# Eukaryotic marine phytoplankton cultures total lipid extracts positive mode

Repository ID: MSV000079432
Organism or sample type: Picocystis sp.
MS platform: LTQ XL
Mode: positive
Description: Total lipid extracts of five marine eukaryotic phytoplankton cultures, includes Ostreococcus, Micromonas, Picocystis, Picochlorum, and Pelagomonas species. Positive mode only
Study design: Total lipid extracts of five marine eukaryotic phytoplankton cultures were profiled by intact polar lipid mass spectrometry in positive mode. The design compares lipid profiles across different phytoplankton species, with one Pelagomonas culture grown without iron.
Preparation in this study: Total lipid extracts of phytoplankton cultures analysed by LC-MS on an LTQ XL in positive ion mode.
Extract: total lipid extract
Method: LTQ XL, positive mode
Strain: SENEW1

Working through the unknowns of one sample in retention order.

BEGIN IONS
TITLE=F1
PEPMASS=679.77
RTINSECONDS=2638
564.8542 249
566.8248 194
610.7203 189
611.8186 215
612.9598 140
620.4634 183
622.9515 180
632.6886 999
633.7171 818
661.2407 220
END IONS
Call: Likely inorganic or metal-containing ion. (p = 0.65)

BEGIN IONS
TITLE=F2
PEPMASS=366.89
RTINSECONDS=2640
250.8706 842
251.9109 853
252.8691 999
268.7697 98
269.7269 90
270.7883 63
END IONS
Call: Likely inorganic or metal-containing ion. (p = 0.65)

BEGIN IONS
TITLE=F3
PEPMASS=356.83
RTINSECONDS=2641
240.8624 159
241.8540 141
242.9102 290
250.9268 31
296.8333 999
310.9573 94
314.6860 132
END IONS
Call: Likely inorganic or metal-containing ion. (p = 0.65)
